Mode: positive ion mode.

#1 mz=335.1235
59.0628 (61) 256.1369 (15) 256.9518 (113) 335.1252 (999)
The ion is C19H20NaO4+. Another ion of the same compound would help confirm this. Elutes at 1.1 min.

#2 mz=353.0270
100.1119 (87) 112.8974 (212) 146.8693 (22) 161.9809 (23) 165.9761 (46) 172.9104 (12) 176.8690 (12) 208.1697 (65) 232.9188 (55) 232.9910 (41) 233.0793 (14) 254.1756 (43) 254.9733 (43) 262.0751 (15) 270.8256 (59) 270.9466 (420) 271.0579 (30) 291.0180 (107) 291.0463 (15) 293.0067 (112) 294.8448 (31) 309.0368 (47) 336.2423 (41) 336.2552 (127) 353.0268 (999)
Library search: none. No formula scored well. Mass differences fit C2H4O2 to 293.0067. Low-mass fragments fit 100.1119 C6H14N+. Elutes at 0.5 min.

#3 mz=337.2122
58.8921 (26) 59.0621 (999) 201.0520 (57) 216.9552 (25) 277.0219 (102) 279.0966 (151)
Best ion formula, uncertain: C18H34KO3+. Another ion of the same compound would help confirm this. Much of the strong signal is not assigned to this ion. Elutes at 1.2 min.

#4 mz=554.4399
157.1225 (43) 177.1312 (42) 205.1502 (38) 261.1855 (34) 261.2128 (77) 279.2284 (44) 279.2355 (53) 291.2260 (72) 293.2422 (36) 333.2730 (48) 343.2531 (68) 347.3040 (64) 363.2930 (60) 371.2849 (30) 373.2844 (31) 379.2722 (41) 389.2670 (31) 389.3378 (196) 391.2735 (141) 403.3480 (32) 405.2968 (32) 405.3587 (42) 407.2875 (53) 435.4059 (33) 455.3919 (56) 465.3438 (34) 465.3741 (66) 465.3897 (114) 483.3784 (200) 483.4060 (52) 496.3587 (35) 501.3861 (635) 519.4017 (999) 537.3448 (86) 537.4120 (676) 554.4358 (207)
Best ion formula, uncertain: C32H60NO6+. A better scan would help confirm this. Elutes at 1.2 min.

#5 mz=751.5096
374.1554 (77) [C27H20NO+] 375.1589 (120) 376.1629 (57) 376.2592 (999) 751.5059 (264) [C42H67N6O6+ precursor]
Best ion formula, uncertain: C42H67N6O6+. Estimated probability 0.81. Elutes at 0.6 min.

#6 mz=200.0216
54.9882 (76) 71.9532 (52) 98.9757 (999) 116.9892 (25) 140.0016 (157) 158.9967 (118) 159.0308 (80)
Reads as calcium adduct ion (CaC6H10NO4+). Estimated probability 0.80. Elutes at 1.0 min.

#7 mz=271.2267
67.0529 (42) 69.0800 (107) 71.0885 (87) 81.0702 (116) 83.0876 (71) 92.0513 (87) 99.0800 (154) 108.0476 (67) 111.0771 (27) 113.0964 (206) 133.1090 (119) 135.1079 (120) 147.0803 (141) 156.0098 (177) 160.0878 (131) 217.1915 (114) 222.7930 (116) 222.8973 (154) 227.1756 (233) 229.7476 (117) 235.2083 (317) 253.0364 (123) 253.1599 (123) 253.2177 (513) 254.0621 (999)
Best ion formula, uncertain: C16H31O3+. Elutes at 0.7 min.

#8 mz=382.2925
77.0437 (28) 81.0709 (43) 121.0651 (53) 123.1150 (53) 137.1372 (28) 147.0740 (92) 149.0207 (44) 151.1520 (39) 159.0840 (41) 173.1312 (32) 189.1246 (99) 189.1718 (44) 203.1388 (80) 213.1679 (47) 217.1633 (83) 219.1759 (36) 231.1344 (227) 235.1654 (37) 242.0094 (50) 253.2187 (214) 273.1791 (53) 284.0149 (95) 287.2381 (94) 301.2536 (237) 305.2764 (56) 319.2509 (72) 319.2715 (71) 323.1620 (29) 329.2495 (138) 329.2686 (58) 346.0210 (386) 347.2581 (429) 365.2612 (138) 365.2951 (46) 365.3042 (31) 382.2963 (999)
Best ion formula, uncertain: C22H40NO4+. Elutes at 0.9 min.

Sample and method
Organism: Homo sapiens
Study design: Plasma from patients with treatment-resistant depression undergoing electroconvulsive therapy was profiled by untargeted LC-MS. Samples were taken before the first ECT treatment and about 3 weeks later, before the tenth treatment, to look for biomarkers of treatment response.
Clinical group: treatment-resistant depression
Time: about 3 weeks, before tenth ECT
Treatment: electroconvulsive therapy
Method: QTOF positive mode
Material: blood plasma
Study: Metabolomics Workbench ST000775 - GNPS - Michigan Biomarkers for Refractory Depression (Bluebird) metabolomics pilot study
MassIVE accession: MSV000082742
